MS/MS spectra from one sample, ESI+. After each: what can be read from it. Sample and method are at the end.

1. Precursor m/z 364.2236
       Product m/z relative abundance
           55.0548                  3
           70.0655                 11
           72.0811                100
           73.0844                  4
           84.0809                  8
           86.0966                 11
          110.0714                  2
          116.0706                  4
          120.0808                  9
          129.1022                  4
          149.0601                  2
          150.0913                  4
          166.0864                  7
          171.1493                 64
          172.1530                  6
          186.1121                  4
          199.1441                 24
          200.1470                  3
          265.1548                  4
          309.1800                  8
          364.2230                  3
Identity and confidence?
Tentatively Val-Phe-Val, CC(C)C(N)C(=O)NC(Cc1ccccc1)C(=O)NC(C(=O)O)C(C)C or a related isomer (C19H29N3O4, [M+H]+). This scan alone may not settle the call. It comes off at 138 s.
Ranked candidates for C19H29N3O4 [M+H]+: Phe-Val-Val, CC(C)C(NC(=O)C(NC(=O)C(N)Cc1ccccc1)C(C)C)C(=O)O 0.30; Val-Phe-Val, CC(C)C(N)C(=O)NC(Cc1ccccc1)C(=O)NC(C(=O)O)C(C)C 0.04; something else 0.66
Annotated peaks: 70.0655 C4H8N+; 72.0811 C4H10N+; 84.0809 C5H10N+; 86.0966 C5H12N+; 120.0808 C8H10N+; 129.1022 C6H13N2O+; 166.0864 C9H12NO2+; 171.1493 C9H19N2O+; 186.1121 C9H16NO3+; 199.1441 C10H19N2O2+; 309.1800 C16H25N2O4+ (loss of C3H5N); 364.2230 C19H30N3O4+ precursor

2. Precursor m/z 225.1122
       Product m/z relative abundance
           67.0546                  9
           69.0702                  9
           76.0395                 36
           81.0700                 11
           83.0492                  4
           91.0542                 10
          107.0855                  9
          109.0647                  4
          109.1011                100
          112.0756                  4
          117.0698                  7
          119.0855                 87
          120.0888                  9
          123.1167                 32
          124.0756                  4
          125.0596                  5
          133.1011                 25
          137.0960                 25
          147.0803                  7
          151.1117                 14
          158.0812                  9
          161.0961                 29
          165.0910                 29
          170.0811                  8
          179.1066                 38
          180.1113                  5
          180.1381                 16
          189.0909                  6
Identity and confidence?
Ion C12H17O4+, likely [M+H]+ of C12H16O4; structure open. It comes off at 138 s.
Annotated peaks: 67.0546 C5H7+; 69.0702 C5H9+; 81.0700 C6H9+; 91.0542 C7H7+; 107.0855 C8H11+; 109.1011 C8H13+; 117.0698 C9H9+; 119.0855 C9H11+; 123.1167 C9H15+; 125.0596 C7H9O2+; 137.0960 C9H13O+ (loss of C3H4O3); 147.0803 C10H11O+ (loss of C2H6O3); 151.1117 C10H15O+ (loss of C2H2O3); 161.0961 C11H13O+ (loss of CH2O2 + H2O); 165.0910 C10H13O2+ (loss of C2H4O2); 179.1066 C11H15O2+ (loss of CH2O2); 189.0909 C12H13O2+ (loss of 2 H2O)

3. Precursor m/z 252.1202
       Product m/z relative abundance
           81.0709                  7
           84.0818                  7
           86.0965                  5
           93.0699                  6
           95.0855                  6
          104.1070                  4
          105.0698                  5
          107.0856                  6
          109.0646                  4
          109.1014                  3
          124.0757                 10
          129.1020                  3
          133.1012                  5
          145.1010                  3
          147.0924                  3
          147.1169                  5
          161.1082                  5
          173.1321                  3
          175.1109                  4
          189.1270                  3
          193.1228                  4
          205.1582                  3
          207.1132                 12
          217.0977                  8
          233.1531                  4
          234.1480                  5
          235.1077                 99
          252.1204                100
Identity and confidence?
Composition C11H19NNaO4+; not identified further. This ion alone may not settle the call. It comes off at 138 s.

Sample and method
Source: Mus musculus
Mass spectrometer: Q Exactive
Study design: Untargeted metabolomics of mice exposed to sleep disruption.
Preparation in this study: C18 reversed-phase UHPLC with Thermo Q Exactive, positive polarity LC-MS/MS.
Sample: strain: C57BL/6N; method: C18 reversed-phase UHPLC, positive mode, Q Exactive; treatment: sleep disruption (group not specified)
Title: ONR MouseStudy
